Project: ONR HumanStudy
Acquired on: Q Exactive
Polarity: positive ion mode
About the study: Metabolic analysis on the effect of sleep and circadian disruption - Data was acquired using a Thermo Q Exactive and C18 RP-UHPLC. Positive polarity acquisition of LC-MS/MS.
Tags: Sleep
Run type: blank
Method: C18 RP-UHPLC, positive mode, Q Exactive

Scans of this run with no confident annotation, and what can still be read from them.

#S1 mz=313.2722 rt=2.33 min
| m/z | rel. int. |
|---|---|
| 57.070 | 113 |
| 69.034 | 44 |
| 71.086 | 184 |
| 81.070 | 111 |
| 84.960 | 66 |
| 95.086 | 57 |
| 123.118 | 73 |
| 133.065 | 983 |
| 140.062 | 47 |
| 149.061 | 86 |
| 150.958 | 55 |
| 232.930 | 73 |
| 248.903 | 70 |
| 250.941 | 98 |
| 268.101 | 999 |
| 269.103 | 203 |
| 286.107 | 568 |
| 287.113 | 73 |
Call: Best ion formula, uncertain: C19H37O3+. The call may need more than this one scan. Much of the strong signal is not assigned to this ion.

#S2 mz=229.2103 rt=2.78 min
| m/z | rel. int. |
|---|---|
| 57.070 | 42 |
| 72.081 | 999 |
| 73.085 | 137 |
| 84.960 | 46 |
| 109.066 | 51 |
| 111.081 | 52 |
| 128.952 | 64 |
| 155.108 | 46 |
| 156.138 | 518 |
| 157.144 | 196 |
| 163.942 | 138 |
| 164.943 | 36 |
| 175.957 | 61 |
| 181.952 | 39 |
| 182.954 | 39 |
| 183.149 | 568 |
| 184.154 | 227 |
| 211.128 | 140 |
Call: Best ion formula, uncertain: C12H26N3O+. The selected precursor is its M+1 isotope peak. Estimated probability 0.90.

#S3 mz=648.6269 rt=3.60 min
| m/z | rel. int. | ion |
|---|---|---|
| 67.055 | 30 |  |
| 70.066 | 37 |  |
| 80.998 | 33 |  |
| 82.066 | 147 | C5H8N+ |
| 184.075 | 55 |  |
| 213.782 | 48 |  |
| 262.256 | 187 |  |
| 264.268 | 999 | C18H34N+ |
| 265.276 | 222 |  |
| 282.282 | 71 |  |
| 635.310 | 47 |  |
Call: A weak lead: Cer 42:2;O2, C42H81NO3, [M+H]+. Estimated probability 0.57.

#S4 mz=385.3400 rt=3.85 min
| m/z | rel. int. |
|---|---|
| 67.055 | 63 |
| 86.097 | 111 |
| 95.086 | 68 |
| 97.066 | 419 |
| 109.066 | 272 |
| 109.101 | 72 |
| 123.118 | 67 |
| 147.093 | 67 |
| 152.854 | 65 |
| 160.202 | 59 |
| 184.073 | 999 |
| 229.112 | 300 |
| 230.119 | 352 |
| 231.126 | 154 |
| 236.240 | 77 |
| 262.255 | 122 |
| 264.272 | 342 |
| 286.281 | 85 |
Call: Fragments with one fitting formula: 109.101 C8H13+, 97.066 C6H9O+, 95.086 C7H11+, 86.097 C5H12N+, 67.055 C5H7+. No confident formula. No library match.

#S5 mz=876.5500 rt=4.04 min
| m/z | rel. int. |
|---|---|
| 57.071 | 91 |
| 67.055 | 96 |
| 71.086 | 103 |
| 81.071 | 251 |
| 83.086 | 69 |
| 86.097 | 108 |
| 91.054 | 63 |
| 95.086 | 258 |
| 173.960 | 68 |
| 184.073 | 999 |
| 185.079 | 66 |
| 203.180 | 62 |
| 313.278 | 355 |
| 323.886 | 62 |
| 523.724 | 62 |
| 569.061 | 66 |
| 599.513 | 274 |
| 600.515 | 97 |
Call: Fragments with one fitting formula: 95.086 C7H11+, 91.054 C7H7+, 86.097 C5H12N+, 83.086 C6H11+, 81.071 C6H9+, 71.086 C5H11+, 67.055 C5H7+, 57.071 C4H9+. No confident formula. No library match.

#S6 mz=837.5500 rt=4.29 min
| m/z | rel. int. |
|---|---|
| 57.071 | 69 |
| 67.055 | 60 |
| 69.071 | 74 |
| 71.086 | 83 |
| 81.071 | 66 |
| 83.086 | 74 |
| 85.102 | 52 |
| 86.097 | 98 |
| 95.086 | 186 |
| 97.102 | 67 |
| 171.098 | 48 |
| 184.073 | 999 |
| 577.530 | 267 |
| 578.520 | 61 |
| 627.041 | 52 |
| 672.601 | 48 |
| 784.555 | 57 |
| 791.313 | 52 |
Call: Fragments with one fitting formula: 97.102 C7H13+, 86.097 C5H12N+, 85.102 C6H13+, 83.086 C6H11+, 81.071 C6H9+, 71.086 C5H11+, 69.071 C5H9+, 67.055 C5H7+, 57.071 C4H9+. No confident formula. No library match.

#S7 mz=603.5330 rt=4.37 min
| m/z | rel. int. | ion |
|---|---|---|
| 55.055 | 273 | C4H7+ |
| 57.070 | 675 | C4H9+ |
| 67.054 | 779 | C5H7+ |
| 69.070 | 435 | C5H9+ |
| 71.086 | 485 | C5H11+ |
| 79.055 | 103 | C6H7+ |
| 81.070 | 908 | C6H9+ |
| 83.086 | 299 | C6H11+ |
| 85.102 | 344 | C6H13+ |
| 93.070 | 204 | C7H9+ |
| 95.085 | 999 | C7H11+ |
| 97.102 | 302 | C7H13+ |
| 107.086 | 115 | C8H11+ |
| 109.101 | 378 | C8H13+ |
| 111.118 | 123 | C8H15+ |
| 121.102 | 225 |  |
| 123.118 | 294 |  |
| 603.534 | 696 | precursor |
Call: Best ion formula, uncertain: C39H71O4+.

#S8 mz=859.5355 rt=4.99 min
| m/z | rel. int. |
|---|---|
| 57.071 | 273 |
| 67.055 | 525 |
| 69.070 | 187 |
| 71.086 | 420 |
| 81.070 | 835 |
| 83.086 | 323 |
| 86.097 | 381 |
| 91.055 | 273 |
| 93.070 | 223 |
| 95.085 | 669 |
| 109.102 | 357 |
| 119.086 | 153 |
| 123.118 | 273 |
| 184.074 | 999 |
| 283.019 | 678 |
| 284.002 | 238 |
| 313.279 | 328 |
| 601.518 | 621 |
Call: Fragments with one fitting formula: 119.086 C9H11+, 95.085 C7H11+, 93.070 C7H9+, 91.055 C7H7+, 86.097 C5H12N+, 83.086 C6H11+, 81.070 C6H9+, 71.086 C5H11+, 69.070 C5H9+, 67.055 C5H7+, 57.071 C4H9+. Commonly read as 91.055 (benzyl or tropylium), though other structures fit. No confident formula. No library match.

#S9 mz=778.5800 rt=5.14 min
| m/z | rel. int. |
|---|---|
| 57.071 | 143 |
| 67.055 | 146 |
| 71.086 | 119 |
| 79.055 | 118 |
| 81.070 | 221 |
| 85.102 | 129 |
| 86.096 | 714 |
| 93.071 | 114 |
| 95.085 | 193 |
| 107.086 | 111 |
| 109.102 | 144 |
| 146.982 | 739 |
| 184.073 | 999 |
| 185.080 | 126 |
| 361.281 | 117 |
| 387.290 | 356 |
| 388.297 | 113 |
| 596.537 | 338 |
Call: Fragments with one fitting formula: 107.086 C8H11+, 95.085 C7H11+, 93.071 C7H9+, 86.096 C5H12N+, 85.102 C6H13+, 81.070 C6H9+, 79.055 C6H7+, 71.086 C5H11+, 67.055 C5H7+, 57.071 C4H9+. No confident formula. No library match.

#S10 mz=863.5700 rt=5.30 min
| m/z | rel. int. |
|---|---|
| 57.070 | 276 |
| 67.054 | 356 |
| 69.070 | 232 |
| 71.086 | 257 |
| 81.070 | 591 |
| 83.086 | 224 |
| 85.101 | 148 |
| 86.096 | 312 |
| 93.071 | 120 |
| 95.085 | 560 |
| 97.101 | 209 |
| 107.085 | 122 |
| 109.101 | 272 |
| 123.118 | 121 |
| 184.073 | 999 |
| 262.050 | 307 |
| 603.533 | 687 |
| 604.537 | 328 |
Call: Fragments with one fitting formula: 109.101 C8H13+, 107.085 C8H11+, 97.101 C7H13+, 95.085 C7H11+, 93.071 C7H9+, 86.096 C5H12N+, 85.101 C6H13+, 83.086 C6H11+, 81.070 C6H9+, 71.086 C5H11+, 69.070 C5H9+, 67.054 C5H7+, 57.070 C4H9+. No confident formula. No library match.

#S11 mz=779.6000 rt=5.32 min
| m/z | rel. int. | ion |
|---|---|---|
| 57.071 | 92 | C4H9+ |
| 67.054 | 126 | C5H7+ |
| 69.071 | 94 | C5H9+ |
| 71.086 | 131 | C5H11+ |
| 79.055 | 73 | C6H7+ |
| 81.070 | 121 | C6H9+ |
| 83.086 | 76 | C6H11+ |
| 86.096 | 712 | C5H12N+ |
| 93.070 | 112 | C7H9+ |
| 95.085 | 139 | C7H11+ |
| 109.102 | 88 |  |
| 146.982 | 999 |  |
| 184.073 | 629 | C5H15NO4P+ |
| 387.297 | 93 |  |
| 596.536 | 105 |  |
| 597.493 | 91 | C31H70N2O6P+ |
| 598.561 | 99 |  |
| 720.542 | 92 |  |
Call: Best ion formula, uncertain: C45H84N2O6P+. Estimated probability 0.59.

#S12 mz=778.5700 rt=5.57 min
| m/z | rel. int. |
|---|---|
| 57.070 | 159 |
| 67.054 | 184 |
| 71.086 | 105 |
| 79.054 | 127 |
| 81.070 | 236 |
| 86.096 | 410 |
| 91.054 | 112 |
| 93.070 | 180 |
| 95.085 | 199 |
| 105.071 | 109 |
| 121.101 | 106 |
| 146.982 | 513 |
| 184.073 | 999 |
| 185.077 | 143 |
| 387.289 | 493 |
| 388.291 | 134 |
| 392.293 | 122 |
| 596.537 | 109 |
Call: Fragments with one fitting formula: 121.101 C9H13+, 105.071 C8H9+, 95.085 C7H11+, 93.070 C7H9+, 91.054 C7H7+, 86.096 C5H12N+, 81.070 C6H9+, 79.054 C6H7+, 71.086 C5H11+, 67.054 C5H7+, 57.070 C4H9+. No confident formula. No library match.

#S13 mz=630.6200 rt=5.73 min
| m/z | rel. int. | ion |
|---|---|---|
| 55.055 | 262 | C4H7+ |
| 67.055 | 122 | C5H7+ |
| 69.070 | 362 | C5H9+ |
| 71.086 | 162 | C5H11+ |
| 79.055 | 231 | C6H7+ |
| 81.070 | 397 | C6H9+ |
| 83.086 | 241 | C6H11+ |
| 93.071 | 260 | C7H9+ |
| 95.086 | 215 | C7H11+ |
| 97.102 | 208 | C7H13+ |
| 107.086 | 197 | C8H11+ |
| 121.102 | 208 |  |
| 184.074 | 165 |  |
| 264.272 | 281 |  |
| 390.379 | 342 |  |
| 612.607 | 999 | C42H78NO+ |
| 613.610 | 398 |  |
| 630.617 | 559 | precursor |
Call: A weak lead: Cer 42:2;O2, C42H81NO3, [M+H-H2O]+. Estimated probability 0.65.

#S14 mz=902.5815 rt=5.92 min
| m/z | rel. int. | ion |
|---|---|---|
| 57.071 | 28 |  |
| 69.070 | 31 |  |
| 71.086 | 25 |  |
| 83.086 | 30 |  |
| 85.102 | 20 |  |
| 86.096 | 500 | C5H12N+ |
| 95.086 | 21 |  |
| 97.102 | 26 |  |
| 104.108 | 21 |  |
| 109.102 | 20 |  |
| 125.000 | 44 |  |
| 146.982 | 611 | C2H5NaO4P+ |
| 184.073 | 999 |  |
| 185.079 | 33 |  |
| 651.542 | 29 |  |
| 834.607 | 33 |  |
Call: Best ion formula, uncertain: C49H86NNaO10P+. Another ion of the same compound would help confirm this. Estimated probability 0.65.

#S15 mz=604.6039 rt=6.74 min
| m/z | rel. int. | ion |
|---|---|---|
| 55.055 | 262 | C4H7+ |
| 57.071 | 141 | C4H9+ |
| 59.050 | 145 | C3H7O+ |
| 67.055 | 305 | C5H7+ |
| 69.071 | 350 | C5H9+ |
| 71.086 | 232 | C5H11+ |
| 79.055 | 239 | C6H7+ |
| 81.071 | 335 | C6H9+ |
| 83.086 | 366 | C6H11+ |
| 93.071 | 239 | C7H9+ |
| 95.086 | 356 | C7H11+ |
| 97.102 | 275 | C7H13+ |
| 121.102 | 312 |  |
| 264.271 | 213 |  |
| 364.357 | 901 | C24H46NO+ |
| 586.589 | 999 | C40H76NO+ |
| 587.595 | 418 |  |
| 604.602 | 712 | precursor |
Call: A weak lead: Cer 40:1;O2, C40H79NO3, [M+H-H2O]+. A better scan would help confirm this. Estimated probability 0.66.

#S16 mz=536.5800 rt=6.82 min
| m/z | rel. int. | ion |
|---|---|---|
| 57.071 | 287 | C4H9+ |
| 61.058 | 43 |  |
| 70.066 | 42 | C4H8N+ |
| 71.086 | 324 | C5H11+ |
| 73.029 | 50 |  |
| 81.070 | 56 | C6H9+ |
| 83.086 | 42 | C6H11+ |
| 85.102 | 99 | C6H13+ |
| 95.086 | 49 | C7H11+ |
| 154.946 | 41 |  |
| 256.263 | 999 | C16H34NO+ |
| 257.270 | 174 |  |
| 281.297 | 58 |  |
| 282.283 | 208 |  |
| 284.294 | 696 | C18H38NO+ |
| 285.302 | 194 |  |
Call: Best ion formula, uncertain: C36H74NO+. Estimated probability 0.69.
Structure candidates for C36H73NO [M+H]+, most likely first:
N-octadecyloctadecanamide, CCCCCCCCCCCCCCCCCCNC(=O)CCCCCCCCCCCCCCCCC (0.13)
CCCCCCCCCCCCCCCCCCCCNC(=O)CCCCCCCCCCCCCCC (in silico) (0.13)
something else (0.74)

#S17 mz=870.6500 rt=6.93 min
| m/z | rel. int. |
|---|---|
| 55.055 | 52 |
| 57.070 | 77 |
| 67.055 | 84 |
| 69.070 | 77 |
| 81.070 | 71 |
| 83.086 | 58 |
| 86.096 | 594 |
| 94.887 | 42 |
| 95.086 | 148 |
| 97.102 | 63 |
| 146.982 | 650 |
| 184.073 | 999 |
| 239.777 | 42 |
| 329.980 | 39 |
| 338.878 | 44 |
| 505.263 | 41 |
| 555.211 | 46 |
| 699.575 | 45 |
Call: Fragments with one fitting formula: 97.102 C7H13+, 95.086 C7H11+, 86.096 C5H12N+, 83.086 C6H11+, 81.070 C6H9+, 69.070 C5H9+, 67.055 C5H7+, 57.070 C4H9+, 55.055 C4H7+. No confident formula. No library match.

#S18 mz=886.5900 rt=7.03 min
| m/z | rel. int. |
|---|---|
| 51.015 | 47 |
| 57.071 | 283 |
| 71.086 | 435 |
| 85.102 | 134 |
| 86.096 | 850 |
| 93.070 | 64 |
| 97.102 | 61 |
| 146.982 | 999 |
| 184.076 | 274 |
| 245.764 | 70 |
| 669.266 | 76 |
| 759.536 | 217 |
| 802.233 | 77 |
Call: Fragments with one fitting formula: 97.102 C7H13+, 93.070 C7H9+, 86.096 C5H12N+, 85.102 C6H13+, 71.086 C5H11+, 57.071 C4H9+. No confident formula. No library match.

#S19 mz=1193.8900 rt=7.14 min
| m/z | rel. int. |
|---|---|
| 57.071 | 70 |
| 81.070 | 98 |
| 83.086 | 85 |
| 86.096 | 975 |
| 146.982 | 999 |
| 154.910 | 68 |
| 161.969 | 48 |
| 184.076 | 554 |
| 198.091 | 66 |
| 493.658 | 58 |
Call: Fragments with one fitting formula: 86.096 C5H12N+, 83.086 C6H11+, 81.070 C6H9+, 57.071 C4H9+. No confident formula. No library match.

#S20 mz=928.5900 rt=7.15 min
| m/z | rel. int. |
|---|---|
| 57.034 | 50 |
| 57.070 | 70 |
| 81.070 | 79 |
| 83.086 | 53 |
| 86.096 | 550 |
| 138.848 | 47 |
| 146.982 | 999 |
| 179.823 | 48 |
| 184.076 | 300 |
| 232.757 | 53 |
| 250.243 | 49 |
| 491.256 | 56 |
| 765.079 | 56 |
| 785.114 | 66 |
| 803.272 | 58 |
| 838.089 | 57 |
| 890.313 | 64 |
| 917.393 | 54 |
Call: Fragments with one fitting formula: 86.096 C5H12N+, 83.086 C6H11+, 81.070 C6H9+, 57.070 C4H9+, 57.034 C3H5O+. No confident formula. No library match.

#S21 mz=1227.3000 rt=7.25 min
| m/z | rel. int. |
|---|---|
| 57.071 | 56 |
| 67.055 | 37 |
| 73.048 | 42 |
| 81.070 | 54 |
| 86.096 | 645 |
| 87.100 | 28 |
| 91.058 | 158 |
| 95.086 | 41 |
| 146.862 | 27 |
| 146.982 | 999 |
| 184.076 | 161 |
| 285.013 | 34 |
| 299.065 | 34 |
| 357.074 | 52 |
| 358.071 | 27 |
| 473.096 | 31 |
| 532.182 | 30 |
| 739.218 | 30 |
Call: Fragments with one fitting formula: 86.096 C5H12N+, 81.070 C6H9+, 57.071 C4H9+. No confident formula. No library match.

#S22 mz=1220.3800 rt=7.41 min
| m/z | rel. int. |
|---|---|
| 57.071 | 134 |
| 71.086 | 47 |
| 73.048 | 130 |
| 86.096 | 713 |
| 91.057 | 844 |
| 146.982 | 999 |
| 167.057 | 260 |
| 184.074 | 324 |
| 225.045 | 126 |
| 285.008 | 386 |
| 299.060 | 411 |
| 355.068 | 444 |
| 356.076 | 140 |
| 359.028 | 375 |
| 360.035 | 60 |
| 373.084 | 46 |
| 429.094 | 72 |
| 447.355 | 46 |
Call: Fragments with one fitting formula: 86.096 C5H12N+, 57.071 C4H9+. No confident formula. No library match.

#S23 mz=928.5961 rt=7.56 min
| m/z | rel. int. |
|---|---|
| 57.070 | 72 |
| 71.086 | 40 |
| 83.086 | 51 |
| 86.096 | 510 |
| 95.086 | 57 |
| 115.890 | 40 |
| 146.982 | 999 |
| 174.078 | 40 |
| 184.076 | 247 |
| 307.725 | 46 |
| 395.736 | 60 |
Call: Fragments with one fitting formula: 95.086 C7H11+, 86.096 C5H12N+, 83.086 C6H11+, 57.070 C4H9+. No confident formula. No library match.

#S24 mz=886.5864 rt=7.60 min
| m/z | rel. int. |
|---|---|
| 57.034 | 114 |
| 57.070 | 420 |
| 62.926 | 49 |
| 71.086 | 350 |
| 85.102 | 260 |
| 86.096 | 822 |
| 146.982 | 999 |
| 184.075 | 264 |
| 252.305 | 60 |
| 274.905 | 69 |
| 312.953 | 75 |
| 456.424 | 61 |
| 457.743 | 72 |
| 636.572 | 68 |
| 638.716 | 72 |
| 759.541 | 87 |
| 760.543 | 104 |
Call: Fragments with one fitting formula: 86.096 C5H12N+, 85.102 C6H13+, 71.086 C5H11+, 57.070 C4H9+, 57.034 C3H5O+. No confident formula. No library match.

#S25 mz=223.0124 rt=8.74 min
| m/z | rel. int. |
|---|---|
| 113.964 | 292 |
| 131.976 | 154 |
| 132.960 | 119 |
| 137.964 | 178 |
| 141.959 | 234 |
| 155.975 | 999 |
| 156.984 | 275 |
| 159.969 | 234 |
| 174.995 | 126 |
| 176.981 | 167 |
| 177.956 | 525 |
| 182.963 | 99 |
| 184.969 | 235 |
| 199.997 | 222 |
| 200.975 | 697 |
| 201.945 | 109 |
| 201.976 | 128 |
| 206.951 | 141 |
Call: Likely inorganic or metal-containing ion. Estimated probability 0.80.
